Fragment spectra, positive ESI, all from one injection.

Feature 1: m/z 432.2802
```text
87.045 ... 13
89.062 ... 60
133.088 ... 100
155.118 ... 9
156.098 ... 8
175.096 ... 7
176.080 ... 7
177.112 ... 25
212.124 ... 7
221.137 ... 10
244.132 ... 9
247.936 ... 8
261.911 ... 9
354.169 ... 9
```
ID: Ion formula probably C18H42NO10+. It comes off at 159 s.
Annotated peaks: 87.045 C4H7O2+; 133.088 C6H13O3+

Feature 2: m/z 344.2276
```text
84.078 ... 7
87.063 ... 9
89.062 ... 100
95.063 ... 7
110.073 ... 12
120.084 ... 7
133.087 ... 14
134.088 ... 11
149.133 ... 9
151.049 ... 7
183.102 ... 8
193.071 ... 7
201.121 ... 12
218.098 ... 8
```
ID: Ion formula probably C14H34NO8+. Some main peaks are unassigned, so the spectrum may be mixed. It comes off at 177 s.

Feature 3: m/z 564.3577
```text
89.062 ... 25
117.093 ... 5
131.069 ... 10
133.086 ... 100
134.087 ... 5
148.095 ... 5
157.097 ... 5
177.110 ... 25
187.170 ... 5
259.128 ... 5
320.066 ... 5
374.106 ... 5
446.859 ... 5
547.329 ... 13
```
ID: [M+NH4]+ of C24H50O13, probably dodecaethylene glycol, OCCOCCOCCOCCOCCOCCOCCOCCOCCOCCOCCOCCO. Class: Organooxygen compounds. It comes off at 182 s.
Ranked candidates for C24H50O13 [M+NH4]+: dodecaethylene glycol, OCCOCCOCCOCCOCCOCCOCCOCCOCCOCCOCCOCCO (82%); other (18%)
Annotated peaks: 133.086 C6H13O3+ (*CCOCCOCCO); 187.170 C11H23O2+

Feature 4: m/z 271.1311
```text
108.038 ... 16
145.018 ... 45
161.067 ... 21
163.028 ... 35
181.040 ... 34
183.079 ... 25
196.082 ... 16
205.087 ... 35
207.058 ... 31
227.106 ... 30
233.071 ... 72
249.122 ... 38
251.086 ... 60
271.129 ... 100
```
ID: Not annotated. It comes off at 193 s.

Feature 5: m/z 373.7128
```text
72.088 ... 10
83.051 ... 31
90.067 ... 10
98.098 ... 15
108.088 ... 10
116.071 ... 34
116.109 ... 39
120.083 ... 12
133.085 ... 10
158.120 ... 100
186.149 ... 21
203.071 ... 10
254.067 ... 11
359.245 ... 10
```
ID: By mass alone: 116.071 C5H10NO2+, 98.098 C6H12N+. It comes off at 220 s.

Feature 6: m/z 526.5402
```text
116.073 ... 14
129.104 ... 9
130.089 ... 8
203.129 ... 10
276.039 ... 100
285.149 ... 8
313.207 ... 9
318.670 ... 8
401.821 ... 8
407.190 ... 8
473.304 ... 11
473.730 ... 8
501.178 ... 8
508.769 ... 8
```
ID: Unknown. It comes off at 223 s.

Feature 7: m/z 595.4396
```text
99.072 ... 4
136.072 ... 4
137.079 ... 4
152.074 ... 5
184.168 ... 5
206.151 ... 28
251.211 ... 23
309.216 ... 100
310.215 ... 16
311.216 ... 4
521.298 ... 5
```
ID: [2M+Na]+ of C15H30N2O3, probably carboxymethyl-dimethyl-[3-(octanoylamino)propyl]azanium, CCCCCCCC(=O)NCCC[N+](C)(C)CC(=O)[O-]. Another ion of the same compound would help confirm this. It comes off at 237 s.
Annotated peaks: 136.072 C3H10N3O3+; 206.151 C8H20N3O3+; 251.211 C13H28N2NaO+ (*[N+](C)(C)CCCNC(=O)CCCCCCC)

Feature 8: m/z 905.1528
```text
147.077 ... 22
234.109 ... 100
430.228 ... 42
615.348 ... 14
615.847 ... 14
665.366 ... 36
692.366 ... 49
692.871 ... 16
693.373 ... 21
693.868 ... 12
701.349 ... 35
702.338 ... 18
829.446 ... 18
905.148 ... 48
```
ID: By mass alone: 147.077 C5H11N2O3+. It comes off at 250 s.

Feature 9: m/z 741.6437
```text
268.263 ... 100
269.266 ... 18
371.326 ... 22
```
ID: Ion formula probably C42H85N4O6+. It comes off at 361 s.
Ranked candidates for C21H42N2O3 [2M+H]+: Myristamidopropyl betaine, CCCCCCCCCCCCCC(=O)NCCC[N+](C)(C)CC(=O)[O-] (30%); other (70%)

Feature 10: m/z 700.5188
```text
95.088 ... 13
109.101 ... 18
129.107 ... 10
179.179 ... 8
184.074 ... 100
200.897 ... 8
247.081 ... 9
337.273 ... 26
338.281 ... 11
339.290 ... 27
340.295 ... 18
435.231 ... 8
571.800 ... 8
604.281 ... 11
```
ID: By mass alone: 109.101 C8H13+. It comes off at 386 s.

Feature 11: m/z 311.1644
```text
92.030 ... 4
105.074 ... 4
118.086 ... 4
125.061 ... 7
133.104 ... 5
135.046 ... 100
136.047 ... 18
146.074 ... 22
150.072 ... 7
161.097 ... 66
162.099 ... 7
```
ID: By mass alone: 125.061 C7H9O2+. It comes off at 421 s.

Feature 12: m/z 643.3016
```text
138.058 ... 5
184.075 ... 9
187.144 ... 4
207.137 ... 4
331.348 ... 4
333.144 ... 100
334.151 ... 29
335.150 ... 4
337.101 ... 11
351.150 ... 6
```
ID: Composition C40H44NaO6+; not identified further. Another ion of the same compound would help confirm this. It comes off at 422 s.

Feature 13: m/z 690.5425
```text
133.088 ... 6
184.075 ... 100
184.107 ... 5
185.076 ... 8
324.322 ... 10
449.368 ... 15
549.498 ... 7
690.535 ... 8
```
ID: Likely the lipid PC O-30:1 (C38H76NO7P, [M+H]+). It comes off at 445 s.

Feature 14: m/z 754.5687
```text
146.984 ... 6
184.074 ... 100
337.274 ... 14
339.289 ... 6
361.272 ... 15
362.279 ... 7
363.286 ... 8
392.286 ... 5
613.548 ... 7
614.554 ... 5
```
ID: Ion formula probably C43H79NO7P+. The selected precursor is its M+2 isotope peak. It comes off at 486 s.

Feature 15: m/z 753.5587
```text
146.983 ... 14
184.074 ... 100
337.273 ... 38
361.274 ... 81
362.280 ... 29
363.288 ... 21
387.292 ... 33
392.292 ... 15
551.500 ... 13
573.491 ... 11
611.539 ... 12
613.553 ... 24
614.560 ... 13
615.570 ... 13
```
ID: No confident match or formula. It comes off at 512 s.

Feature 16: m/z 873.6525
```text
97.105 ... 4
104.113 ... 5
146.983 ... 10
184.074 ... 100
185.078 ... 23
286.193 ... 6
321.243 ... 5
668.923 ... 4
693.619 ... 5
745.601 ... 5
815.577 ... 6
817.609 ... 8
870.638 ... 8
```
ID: Ion formula probably C52H91NO7P+. The selected precursor is its M+1 isotope peak. It comes off at 578 s.

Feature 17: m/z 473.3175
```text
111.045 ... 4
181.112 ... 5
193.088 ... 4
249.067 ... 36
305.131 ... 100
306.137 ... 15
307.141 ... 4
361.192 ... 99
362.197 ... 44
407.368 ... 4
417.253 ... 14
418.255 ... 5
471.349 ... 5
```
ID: Composition C29H46O3P+; not identified further. This scan alone may not settle the call. It comes off at 585 s.

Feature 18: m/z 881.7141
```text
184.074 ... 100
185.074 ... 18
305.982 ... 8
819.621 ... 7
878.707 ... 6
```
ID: Ion formula probably C51H98N2O7P+. It comes off at 589 s.

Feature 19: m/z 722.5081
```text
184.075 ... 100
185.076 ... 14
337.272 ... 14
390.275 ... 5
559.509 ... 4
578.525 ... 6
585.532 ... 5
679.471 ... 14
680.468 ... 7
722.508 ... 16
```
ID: Ion formula probably C41H73NO7P+. This scan alone may not settle the call. It comes off at 669 s.
Annotated peaks: 559.509 C37H67O3+ (C4H6NO4P lost); 679.471 C39H68O7P+ (C2H5N lost); 680.468 C38H67NO7P+ (C3H6 lost); 722.508 precursor

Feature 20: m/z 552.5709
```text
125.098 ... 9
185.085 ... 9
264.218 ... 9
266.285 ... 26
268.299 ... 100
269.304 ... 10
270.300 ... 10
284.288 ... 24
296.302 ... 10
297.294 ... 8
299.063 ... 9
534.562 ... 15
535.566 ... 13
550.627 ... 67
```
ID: Ion formula probably C36H74NO2+. It comes off at 693 s.

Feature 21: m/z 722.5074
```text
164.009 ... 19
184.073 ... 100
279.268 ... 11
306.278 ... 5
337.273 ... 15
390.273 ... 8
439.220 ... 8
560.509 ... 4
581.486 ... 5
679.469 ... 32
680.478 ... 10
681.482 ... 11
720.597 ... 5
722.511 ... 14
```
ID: Ion formula probably C41H73NO7P+. This scan alone may not settle the call. It comes off at 712 s.

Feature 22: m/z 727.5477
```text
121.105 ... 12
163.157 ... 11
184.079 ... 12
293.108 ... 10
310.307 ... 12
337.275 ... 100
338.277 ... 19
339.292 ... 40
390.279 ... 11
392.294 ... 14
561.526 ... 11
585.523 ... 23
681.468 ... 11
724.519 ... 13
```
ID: A weak lead: PE O-36:4, C41H76NO7P, [M+H]+. The selected precursor is its M+1 isotope peak. It comes off at 764 s.

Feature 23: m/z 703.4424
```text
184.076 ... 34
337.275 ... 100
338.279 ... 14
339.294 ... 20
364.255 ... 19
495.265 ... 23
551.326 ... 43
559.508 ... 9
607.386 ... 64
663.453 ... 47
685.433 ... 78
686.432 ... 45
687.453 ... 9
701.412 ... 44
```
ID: Ranked ion formulas (unconfirmed): C41H59N4O6+ 0.14. It comes off at 779 s.

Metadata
Source: Homo sapiens
MS platform: maXis
Preparation in this study: Sputum extracted with ethyl acetate then methanol, diluted in methanol with ampicillin internal standard; Bruker maXis Impact II LC-MS/MS, Kinetex C18 UPLC column, 14 min water-acetonitrile gradient.
Sample metadata: material: sputum; extract: ethyl acetate and methanol; clinical group: cystic fibrosis; method: Bruker maXis Impact II, C18 reversed-phase LC-MS/MS
Dataset: Longitudinal CF Sputum Samples
Keywords: Cystic Fibrosis
